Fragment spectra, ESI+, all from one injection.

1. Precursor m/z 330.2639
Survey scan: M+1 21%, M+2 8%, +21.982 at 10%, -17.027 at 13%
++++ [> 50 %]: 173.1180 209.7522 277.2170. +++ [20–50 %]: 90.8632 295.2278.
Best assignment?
Composition C18H36NO4+; not identified further. Retention 982 s. CE 30.
Candidates for C18H32O4 [M+NH4]+, with the chance of each: Pseudohygrophorone B(12), CCCCCCCCCCCCC1(O)C(O)C=CC(=O)C1O: 0.06 | 6,7-dioxooctadecanoic acid, CCCCCCCCCCCC(=O)C(=O)CCCCC(=O)O: 0.04 | Peniciginseng B, CCCCCC(O)C1CC=CC(CCCCCCC(=O)O)O1: 0.03 | not listed: 0.87
Assigned peaks: m/z 295.2278 C18H31O3+ (loss of H2O + NH3) | m/z 277.2170 C18H29O2+ (loss of 2 H2O + NH3) | m/z 173.1180 C9H17O3+ (loss of C9H19NO)

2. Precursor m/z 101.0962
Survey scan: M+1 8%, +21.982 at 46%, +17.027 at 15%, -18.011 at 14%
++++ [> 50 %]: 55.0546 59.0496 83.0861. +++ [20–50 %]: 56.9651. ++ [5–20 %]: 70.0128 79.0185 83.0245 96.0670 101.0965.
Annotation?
Ion C6H13O+, likely [M+H]+ of C6H12O; structure open. Retention 984 s. CE 30.
Assigned peaks: m/z 101.0965 C6H13O+ (precursor) | m/z 83.0861 C6H11+ (loss of H2O) | m/z 59.0496 C3H7O+ (loss of C3H6) | m/z 55.0546 C4H7+ (loss of C2H6O)

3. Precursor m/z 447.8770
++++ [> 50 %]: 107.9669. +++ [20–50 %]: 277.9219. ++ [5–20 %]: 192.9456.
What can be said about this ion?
Reads as salt cluster ion (N5O15Na6+). Retention 985 s. CE 30.

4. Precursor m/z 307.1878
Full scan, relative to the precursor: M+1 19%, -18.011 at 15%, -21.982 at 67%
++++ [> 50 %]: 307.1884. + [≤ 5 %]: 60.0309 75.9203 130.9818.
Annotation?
Ion formula probably C16H28NaO4+. A better scan would help confirm this. Retention 985 s. CE 30.

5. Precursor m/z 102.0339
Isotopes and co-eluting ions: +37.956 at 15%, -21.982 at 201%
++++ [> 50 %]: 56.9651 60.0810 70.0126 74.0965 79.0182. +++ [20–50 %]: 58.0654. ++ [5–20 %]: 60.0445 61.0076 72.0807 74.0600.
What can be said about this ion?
Not annotated. Retention 986 s. CE 30.

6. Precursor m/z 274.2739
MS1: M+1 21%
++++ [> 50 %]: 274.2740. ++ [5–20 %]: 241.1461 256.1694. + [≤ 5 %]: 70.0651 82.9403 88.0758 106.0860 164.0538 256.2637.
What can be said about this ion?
Composition C16H36NO2+; not identified further. Retention 986 s. CE 30.

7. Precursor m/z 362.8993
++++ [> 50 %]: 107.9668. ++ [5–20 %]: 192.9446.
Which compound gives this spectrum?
Reads as salt cluster ion (N4O12Na5+). Retention 987 s. CE 30.

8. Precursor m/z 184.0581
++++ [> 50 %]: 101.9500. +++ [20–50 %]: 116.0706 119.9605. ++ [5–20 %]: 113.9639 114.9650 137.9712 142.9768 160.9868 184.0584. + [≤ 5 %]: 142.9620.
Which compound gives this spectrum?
Reads as inorganic or metal-containing ion. The spectrum may be mixed. Retention 987 s. CE 30.

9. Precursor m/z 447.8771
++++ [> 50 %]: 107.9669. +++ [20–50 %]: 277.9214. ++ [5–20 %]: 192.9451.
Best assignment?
Reads as salt cluster ion (N5O15Na6+). Retention 989 s. CE 30.

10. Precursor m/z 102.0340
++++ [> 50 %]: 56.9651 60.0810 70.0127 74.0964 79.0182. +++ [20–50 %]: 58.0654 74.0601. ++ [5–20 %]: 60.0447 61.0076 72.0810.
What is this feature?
No confident match or formula. The spectrum may be mixed. Retention 990 s. CE 30.

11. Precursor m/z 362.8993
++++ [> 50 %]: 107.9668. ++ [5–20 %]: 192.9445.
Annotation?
Reads as salt cluster ion (N4O12Na5+). Retention 991 s. CE 30.

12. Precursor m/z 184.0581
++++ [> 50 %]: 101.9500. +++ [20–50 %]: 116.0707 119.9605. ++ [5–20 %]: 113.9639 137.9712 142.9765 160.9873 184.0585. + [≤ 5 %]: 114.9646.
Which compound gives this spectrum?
Reads as inorganic or metal-containing ion. The spectrum may be mixed. Retention 992 s. CE 30.

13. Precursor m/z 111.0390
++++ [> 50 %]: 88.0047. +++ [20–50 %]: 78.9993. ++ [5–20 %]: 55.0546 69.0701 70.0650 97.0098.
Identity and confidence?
No annotation. The spectrum may be mixed. Retention 993 s. CE 30.

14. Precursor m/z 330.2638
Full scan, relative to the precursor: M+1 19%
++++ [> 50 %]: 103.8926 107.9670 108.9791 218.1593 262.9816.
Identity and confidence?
Ion formula probably C18H36NO4+. Some main peaks are unassigned, so the spectrum may be mixed. Retention 996 s. CE 30.

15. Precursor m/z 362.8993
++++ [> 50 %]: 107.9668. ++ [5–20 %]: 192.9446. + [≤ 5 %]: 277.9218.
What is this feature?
Reads as salt cluster ion (N4O12Na5+). Retention 998 s. CE 30.

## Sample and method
Instrument: Thermo Q Exactive Orbitrap
Sample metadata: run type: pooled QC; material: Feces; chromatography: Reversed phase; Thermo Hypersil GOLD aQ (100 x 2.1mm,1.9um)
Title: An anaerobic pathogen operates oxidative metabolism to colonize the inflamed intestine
